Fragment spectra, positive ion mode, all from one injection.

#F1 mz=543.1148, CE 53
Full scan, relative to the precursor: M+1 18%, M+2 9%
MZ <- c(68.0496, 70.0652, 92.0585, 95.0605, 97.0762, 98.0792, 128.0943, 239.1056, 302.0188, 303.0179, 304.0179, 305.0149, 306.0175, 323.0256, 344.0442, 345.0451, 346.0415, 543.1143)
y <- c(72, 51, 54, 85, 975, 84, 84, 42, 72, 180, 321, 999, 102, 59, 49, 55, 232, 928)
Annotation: By mass alone: 97.0762 C5H9N2+, 95.0605 C5H7N2+, 70.0652 C4H8N+, 68.0496 C4H6N+. It comes off at 9.9 min.

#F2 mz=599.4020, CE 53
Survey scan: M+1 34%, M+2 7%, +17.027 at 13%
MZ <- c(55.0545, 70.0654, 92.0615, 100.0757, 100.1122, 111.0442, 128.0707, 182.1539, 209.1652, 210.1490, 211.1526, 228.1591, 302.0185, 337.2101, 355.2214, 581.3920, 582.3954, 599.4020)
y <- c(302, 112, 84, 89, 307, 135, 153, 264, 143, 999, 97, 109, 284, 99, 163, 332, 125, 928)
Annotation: Precursor loses H2O to 581.3920. By mass alone: 128.0707 C6H10NO2+, 111.0442 C6H7O2+, 100.1122 C6H14N+, 100.0757 C5H10NO+, 70.0654 C4H8N+, 55.0545 C4H7+. It comes off at 9.9 min.

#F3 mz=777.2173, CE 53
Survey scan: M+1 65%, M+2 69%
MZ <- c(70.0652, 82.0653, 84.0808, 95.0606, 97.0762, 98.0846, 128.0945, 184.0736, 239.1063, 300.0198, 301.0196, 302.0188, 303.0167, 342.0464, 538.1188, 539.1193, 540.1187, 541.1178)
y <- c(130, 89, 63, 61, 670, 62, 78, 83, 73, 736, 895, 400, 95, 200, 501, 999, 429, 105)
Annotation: By mass alone: 97.0762 C5H9N2+, 95.0606 C5H7N2+, 84.0808 C5H10N+, 82.0653 C5H8N+, 70.0652 C4H8N+. It comes off at 9.9 min.

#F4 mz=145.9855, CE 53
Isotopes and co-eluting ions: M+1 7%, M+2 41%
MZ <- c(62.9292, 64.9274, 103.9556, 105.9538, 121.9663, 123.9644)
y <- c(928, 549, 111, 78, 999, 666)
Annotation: Likely inorganic or metal-containing ion. It comes off at 9.9 min.

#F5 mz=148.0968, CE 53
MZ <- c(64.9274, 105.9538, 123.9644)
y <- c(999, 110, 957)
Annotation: Tentative composition C6H14NO3+. The call may need more than this one scan. Some main peaks are unassigned, so the spectrum may be mixed. The spectrum may be mixed. It comes off at 9.9 min.

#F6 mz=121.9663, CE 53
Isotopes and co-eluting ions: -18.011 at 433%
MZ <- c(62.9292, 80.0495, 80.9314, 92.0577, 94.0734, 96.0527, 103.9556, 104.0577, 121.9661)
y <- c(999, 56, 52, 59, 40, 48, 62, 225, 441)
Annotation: Likely inorganic or metal-containing ion. It comes off at 10.0 min.

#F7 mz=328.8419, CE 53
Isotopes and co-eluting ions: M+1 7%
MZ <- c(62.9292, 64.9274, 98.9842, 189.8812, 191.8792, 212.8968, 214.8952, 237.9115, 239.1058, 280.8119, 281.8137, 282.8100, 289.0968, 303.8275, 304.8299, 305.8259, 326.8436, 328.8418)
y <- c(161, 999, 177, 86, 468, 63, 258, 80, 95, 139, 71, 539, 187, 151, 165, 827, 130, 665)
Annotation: Likely inorganic or metal-containing ion. It comes off at 10.0 min.

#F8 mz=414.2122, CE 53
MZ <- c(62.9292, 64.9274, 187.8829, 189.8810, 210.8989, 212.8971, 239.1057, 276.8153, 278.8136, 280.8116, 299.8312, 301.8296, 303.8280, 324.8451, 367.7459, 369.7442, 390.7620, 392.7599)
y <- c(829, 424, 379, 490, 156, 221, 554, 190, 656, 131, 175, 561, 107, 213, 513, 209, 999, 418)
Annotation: No confident match or formula. The spectrum may be mixed. It comes off at 10.0 min.

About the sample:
Instrument: Thermo Q Exactive Orbitrap
Method: MS/MS positive mode
Run type: pooled QC
Sample: material: Cultured cells; chromatography: HILIC; SeQuant ZIC-pHILIC (150 x 4.2 mm, 5 um)
Study: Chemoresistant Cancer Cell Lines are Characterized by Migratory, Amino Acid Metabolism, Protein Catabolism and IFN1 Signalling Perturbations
